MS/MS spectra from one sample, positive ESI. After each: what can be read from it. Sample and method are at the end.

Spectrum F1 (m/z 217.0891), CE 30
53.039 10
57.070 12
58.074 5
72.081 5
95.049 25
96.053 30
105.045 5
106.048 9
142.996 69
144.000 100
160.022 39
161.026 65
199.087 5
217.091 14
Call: Reads as magnesium adduct ion (MgC4H16N3O4Na+). It comes off at 439 s.

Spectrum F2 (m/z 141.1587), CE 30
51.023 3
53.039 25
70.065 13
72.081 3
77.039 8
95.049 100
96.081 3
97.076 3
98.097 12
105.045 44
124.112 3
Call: No confident formula. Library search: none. The spectrum may be mixed. It comes off at 428 s.

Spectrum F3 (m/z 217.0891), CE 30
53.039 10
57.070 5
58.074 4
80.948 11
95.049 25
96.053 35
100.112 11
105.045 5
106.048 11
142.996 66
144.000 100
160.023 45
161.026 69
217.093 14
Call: Losses from the precursor: C4H8 to 161.026. Small ions: 95.049 C6H7O+, 57.070 C4H9+, 53.039 C4H5+. No confident formula. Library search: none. It comes off at 446 s.

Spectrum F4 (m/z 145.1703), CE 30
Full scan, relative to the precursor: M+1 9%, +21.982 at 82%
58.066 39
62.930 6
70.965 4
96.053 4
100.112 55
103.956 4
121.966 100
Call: C8H21N2+; most likely C8H20N2 as [M+H]+. No structure assigned. Some main peaks are unassigned, so the spectrum may be mixed. It comes off at 447 s.

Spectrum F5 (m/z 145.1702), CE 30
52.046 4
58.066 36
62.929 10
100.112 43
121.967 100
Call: Tentative composition C8H21N2+. The spectrum may be mixed. It comes off at 433 s.

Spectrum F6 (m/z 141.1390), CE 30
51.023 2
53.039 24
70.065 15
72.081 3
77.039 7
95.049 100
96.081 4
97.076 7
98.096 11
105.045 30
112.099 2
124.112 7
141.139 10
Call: C8H17N2+; most likely C8H16N2 as [M+H]+. No structure assigned. Some main peaks are unassigned, so the spectrum may be mixed. The spectrum may be mixed. It comes off at 434 s.

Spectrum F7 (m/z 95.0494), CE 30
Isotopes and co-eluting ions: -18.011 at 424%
53.039 9 C4H5+ loss of C2H2O
67.054 10 C5H7+ loss of CO
95.049 100 C6H7O+ precursor
Call: [M+H]+ of C6H6O; best candidate, uncertain: Phenol, Oc1ccccc1. It comes off at 436 s.
Ranked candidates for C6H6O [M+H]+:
  Phenol, Oc1ccccc1 70%
  bicyclo[2.2.0]hex-5-en-2-one, O=C1CC2C=CC12 4%
  not listed 26%

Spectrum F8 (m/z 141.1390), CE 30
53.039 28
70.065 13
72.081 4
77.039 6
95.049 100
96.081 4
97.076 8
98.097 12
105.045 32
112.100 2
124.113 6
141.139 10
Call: C8H17N2+; most likely C8H16N2 as [M+H]+. No structure assigned. Some main peaks are unassigned, so the spectrum may be mixed. The spectrum may be mixed. It comes off at 437 s.

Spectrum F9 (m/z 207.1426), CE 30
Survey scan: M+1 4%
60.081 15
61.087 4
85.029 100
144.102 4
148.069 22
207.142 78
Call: Losses from the precursor: C3H9N to 148.069. No confident formula. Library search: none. It comes off at 441 s.

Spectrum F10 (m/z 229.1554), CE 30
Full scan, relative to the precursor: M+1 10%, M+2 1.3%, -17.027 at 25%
58.065 1 C3H8N+
60.081 2 C3H10N+
70.065 5 C4H8N+
86.097 5 C5H12N+
114.055 1 C5H8NO2+
116.071 7 C5H10NO2+
124.076 1 C7H10NO+
142.087 9 C7H12NO2+ loss of C4H9NO
170.082 1 C8H12NO3+ loss of C3H9N
229.155 100 C11H21N2O3+ precursor
Call: [M]+ of C11H21N2O3; best candidate, uncertain: Tmap, CC(C(=O)N1CCCC1C(=O)[O-])[N+](C)(C)C. Class: Carboxylic acids and derivatives. It comes off at 447 s.
Ranked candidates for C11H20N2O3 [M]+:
  Tmap, CC(C(=O)N1CCCC1C(=O)[O-])[N+](C)(C)C 67%
  not listed 33%

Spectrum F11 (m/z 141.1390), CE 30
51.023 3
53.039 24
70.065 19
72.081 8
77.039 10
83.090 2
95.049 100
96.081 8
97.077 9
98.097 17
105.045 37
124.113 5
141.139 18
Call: C8H17N2+; most likely C8H16N2 as [M+H]+. No structure assigned. Some main peaks are unassigned, so the spectrum may be mixed. The spectrum may be mixed. It comes off at 441 s.

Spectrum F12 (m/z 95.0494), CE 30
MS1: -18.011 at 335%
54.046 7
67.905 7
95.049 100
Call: The ion is C6H7O+. A better scan would help confirm this. It comes off at 431 s.

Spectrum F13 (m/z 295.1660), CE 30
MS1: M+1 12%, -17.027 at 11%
69.070 4
86.097 100 C5H12N+
136.076 3
182.082 8 C9H12NO3+
201.077 3
295.166 8 C15H23N2O4+ precursor
Call: [M+H]+ of C15H22N2O4; a weak lead is H-Leu-Tyr-OH, CC(C)CC(N)C(=O)NC(Cc1ccc(O)cc1)C(=O)O or something close to it. Class: Carboxylic acids and derivatives. It comes off at 434 s.
Ranked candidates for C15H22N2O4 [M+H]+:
  H-Leu-Tyr-OH, CC(C)CC(N)C(=O)NC(Cc1ccc(O)cc1)C(=O)O 64%
  Ile-Tyr, CCC(C)C(N)C(=O)NC(Cc1ccc(O)cc1)C(=O)O 11%
  not listed 25%

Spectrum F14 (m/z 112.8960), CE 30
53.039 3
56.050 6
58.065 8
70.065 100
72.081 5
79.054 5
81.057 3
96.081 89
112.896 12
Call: No confident formula. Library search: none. The spectrum may be mixed. It comes off at 429 s.

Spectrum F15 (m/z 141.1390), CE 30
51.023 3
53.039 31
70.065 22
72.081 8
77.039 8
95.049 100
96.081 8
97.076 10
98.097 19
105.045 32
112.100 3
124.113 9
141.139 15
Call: C8H17N2+; most likely C8H16N2 as [M+H]+. No structure assigned. Some main peaks are unassigned, so the spectrum may be mixed. The spectrum may be mixed. It comes off at 444 s.

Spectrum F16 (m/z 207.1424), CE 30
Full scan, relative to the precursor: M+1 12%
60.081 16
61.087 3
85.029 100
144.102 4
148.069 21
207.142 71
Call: Losses from the precursor: C3H9N to 148.069. No confident formula. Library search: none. It comes off at 434 s.

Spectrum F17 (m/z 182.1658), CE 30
72.081 3
97.076 3
98.097 6 C6H12N+ loss of C4H8N2
111.092 13 C6H11N2+ loss of C4H9N
136.076 3
139.123 100 C8H15N2+ loss of C2H5N
164.071 2
182.168 3 C10H20N3+ precursor
Call: C10H20N3+; most likely C10H19N3 as [M+H]+. No structure assigned. It comes off at 447 s.

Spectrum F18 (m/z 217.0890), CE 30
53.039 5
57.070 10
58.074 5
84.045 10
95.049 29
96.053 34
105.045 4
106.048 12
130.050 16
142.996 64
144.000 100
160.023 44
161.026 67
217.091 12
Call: Reads as magnesium adduct ion (MgC4H16N3O4Na+). It comes off at 434 s.

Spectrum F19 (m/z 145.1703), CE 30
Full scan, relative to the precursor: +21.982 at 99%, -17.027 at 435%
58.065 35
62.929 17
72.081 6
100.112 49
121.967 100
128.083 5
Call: C8H21N2+; most likely C8H20N2 as [M+H]+. No structure assigned. Some main peaks are unassigned, so the spectrum may be mixed. It comes off at 440 s.

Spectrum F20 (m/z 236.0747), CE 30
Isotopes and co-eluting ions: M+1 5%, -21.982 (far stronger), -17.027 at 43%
89.964 6 CNO2S+
90.092 26
141.001 11 C6H5O2S+ loss of C6H9N
175.150 6
219.048 100 C12H11O2S+ loss of NH3
Call: The ion is C12H14NO2S+. A better scan would help confirm this. It comes off at 446 s.

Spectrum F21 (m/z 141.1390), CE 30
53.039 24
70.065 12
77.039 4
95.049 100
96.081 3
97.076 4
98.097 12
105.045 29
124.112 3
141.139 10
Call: C8H17N2+; most likely C8H16N2 as [M+H]+. No structure assigned. Some main peaks are unassigned, so the spectrum may be mixed. The spectrum may be mixed. It comes off at 430 s.

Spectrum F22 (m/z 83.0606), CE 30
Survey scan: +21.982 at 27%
55.055 1
56.050 3 C3H6N+ loss of HCN
83.061 100 C4H7N2+ precursor
Call: C4H7N2+; most likely C4H6N2 as [M+H]+. No structure assigned. A better scan would help confirm this. It comes off at 440 s.
Ranked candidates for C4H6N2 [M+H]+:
  Fomepizole, Cc1cn[nH]c1 31%
  4-methylimidazole, Cc1cnc[nH]1 5%
  N-methylpyrazole, Cn1cccn1 3%
  5-methyl-1H-pyrazole, Cc1ccn[nH]1 3%
  1-Methylimidazole, Cn1ccnc1 3%
  not listed 55%

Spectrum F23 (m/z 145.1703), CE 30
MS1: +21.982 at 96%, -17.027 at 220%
58.065 55 C3H8N+ loss of C5H13N
58.981 5
62.929 6
85.046 5
100.112 49 C6H14N+ loss of C2H7N
117.860 5
121.967 100
Call: C8H21N2+; most likely C8H20N2 as [M+H]+. No structure assigned. Class: Organonitrogen compounds. It comes off at 436 s.
Ranked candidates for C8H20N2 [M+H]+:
  1-N,1-N,3-N,3-N-tetramethylbutane-1,3-diamine, CC(CCN(C)C)N(C)C 12%
  1-N,3-N-diethylbutane-1,3-diamine, CCNCCC(C)NCC 3%
  not listed 85%

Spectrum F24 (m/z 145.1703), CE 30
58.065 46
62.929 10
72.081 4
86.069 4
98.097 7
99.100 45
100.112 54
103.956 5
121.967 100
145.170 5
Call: Tentative composition C8H21N2+. Some main peaks are unassigned, so the spectrum may be mixed. The spectrum may be mixed. It comes off at 444 s.

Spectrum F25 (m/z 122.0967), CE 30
58.066 9 C3H8N+ loss of C5H4
79.021 1
94.066 2 C6H8N+ loss of C2H4
98.126 1
122.097 100 C8H12N+ precursor
Call: C8H12N+; most likely C8H11N as [M+H]+. No structure assigned. The spectrum may be mixed. It comes off at 431 s.
Ranked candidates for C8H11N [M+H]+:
  N-[(1Z)-penta-1,3,4-trienyl]propan-1-imine, C=C=CC=CN=CCC 7%
  1,2-dimethyl-4-methylidenepyridine, C=C1C=CN(C)C(C)=C1 6%
  C=C1C=CN2CCCC12 (in silico) 5%
  N-ethylaniline, CCNc1ccccc1 5%
  not listed 77%

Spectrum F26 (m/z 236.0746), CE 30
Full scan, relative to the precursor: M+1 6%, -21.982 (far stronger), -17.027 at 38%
81.034 11 C5H5O+
87.101 7
141.001 33 C6H5O2S+ (piece *S(=O)(=O)c1ccccc1)
198.878 25
219.048 100 C12H11O2S+ loss of NH3
Call: [M+NH4]+ of C12H10O2S, probably Diphenylsulfone, O=S(=O)(c1ccccc1)c1ccccc1. Class: Benzene and substituted derivatives. A better scan would help confirm this. It comes off at 434 s.
Ranked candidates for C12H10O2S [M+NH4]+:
  Diphenylsulfone, O=S(=O)(c1ccccc1)c1ccccc1 89%
  not listed 11%

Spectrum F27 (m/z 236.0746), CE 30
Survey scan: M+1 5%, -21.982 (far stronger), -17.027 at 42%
90.076 8
90.896 7
104.107 18
117.152 8
141.001 12 C6H5O2S+ loss of C6H9N
219.048 100 C12H11O2S+ loss of NH3
Call: Tentative composition C12H14NO2S+. It comes off at 443 s.

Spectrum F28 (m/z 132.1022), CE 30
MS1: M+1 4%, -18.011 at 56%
86.097 100 C5H12N+ loss of CH2O2
90.878 4
132.103 5 C6H14NO2+ precursor
Call: C6H14NO2+; most likely C6H13NO2 as [M+H]+. No structure assigned. Class: Carboxylic acids and derivatives. A better scan would help confirm this. It comes off at 433 s.
Ranked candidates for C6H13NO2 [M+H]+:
  Leucine, CC(C)CC(N)C(=O)O 25%
  Isoleucine, CCC(C)C(N)C(=O)O 4%
  not listed 71%

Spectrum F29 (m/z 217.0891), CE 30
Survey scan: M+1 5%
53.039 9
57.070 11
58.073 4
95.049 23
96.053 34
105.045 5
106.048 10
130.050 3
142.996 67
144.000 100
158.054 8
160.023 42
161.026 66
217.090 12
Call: Reads as magnesium adduct ion (MgC4H16N3O4Na+). It comes off at 427 s.

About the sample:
Source: Homo sapiens
Mass spectrometer: Thermo Q Exactive Plus Orbitrap
Method: HILIC, positive mode
Material: jejunum lumen supernatant
Time: time point 15
Run details: factor: Time point 15
Data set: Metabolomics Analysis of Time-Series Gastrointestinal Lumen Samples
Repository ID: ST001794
